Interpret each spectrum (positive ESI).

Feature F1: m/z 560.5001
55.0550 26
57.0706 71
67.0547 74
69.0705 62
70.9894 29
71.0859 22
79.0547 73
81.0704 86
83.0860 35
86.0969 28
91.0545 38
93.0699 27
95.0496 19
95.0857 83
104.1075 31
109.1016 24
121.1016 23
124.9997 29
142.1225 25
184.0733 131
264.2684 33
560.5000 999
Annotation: By mass alone: 95.0857 C7H11+, 81.0704 C6H9+, 67.0547 C5H7+. Observed at 3.9 min.

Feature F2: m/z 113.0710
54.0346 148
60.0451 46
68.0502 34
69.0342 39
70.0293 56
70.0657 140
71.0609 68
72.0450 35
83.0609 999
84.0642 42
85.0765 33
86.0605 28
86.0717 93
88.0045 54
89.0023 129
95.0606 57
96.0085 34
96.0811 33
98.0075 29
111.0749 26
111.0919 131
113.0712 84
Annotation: Mass differences fit CH2O to 83.0609, HNCO to 70.0657. Likely formula C5H8N2O ([M+H]+, ion C5H9N2O+). Estimated probability 0.74. Observed at 3.9 min.
Structure candidates for C5H8N2O [M+H]+, most likely first: 2H-pyrimidin-1-ylmethanol, OCN1C=CC=NC1 0.05; 3-(2-oxoethylamino)propanenitrile, N#CCCNCC=O 0.05; none of these 0.90

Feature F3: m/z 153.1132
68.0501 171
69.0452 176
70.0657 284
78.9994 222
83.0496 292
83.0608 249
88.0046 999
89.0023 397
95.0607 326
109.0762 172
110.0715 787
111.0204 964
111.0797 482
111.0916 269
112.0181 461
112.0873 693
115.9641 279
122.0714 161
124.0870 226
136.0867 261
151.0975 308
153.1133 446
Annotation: Mass differences fit NH3 to 136.0867, CH5N to 122.0714. Best ion formula, uncertain: C7H13N4+. Estimated probability 0.83. Observed at 4.0 min.

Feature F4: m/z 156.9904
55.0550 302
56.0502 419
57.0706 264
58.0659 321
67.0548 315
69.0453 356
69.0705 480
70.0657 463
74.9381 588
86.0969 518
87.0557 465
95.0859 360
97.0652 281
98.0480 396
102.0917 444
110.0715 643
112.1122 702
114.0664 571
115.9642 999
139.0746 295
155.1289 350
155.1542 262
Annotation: Not annotated. Observed at 4.0 min.

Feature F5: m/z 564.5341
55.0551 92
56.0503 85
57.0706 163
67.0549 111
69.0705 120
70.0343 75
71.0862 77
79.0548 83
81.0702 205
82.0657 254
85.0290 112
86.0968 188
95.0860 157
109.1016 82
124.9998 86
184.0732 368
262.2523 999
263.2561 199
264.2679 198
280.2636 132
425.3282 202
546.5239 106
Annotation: Mass differences fit H2O to 546.5239. By mass alone: 86.0968 C5H12N+, 82.0657 C5H8N+, 81.0702 C6H9+. Observed at 4.0 min.

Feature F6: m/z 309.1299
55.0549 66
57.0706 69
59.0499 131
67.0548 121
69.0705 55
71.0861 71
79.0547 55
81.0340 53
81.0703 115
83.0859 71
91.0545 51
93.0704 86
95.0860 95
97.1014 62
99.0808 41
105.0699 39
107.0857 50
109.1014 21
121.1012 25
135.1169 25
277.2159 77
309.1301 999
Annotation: Best ion formula, uncertain: C14H22NaO6+. A better scan would help confirm this. Estimated probability 0.73. Observed at 4.0 min.

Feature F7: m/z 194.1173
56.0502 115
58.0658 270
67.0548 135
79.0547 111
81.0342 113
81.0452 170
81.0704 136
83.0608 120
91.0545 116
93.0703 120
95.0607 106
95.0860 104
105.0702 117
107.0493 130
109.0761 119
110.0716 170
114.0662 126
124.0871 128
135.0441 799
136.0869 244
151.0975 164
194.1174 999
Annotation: Mass differences fit C3H9N to 135.0441. Likely formula C11H15NO2 ([M+H]+, ion C11H16NO2+). Estimated probability 0.84. Observed at 4.0 min.

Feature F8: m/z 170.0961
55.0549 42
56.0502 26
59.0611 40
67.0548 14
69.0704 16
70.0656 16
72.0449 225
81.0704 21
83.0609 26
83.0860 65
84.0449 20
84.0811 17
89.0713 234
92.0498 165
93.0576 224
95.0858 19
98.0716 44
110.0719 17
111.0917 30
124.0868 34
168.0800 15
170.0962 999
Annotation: Mass differences fit C6H6 to 92.0498. The ion is C12H12N+. Observed at 4.1 min.

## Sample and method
Organism or sample type: Mus musculus
Mass spectrometer: Q Exactive
Latitude and longitude as deposited: 35.19 N, 97.44 W
Extract: methanol-water (1:1)
Material: heart slices
Treatment: carnitine
Method: C8 column, positive mode, Q Exactive
Dataset: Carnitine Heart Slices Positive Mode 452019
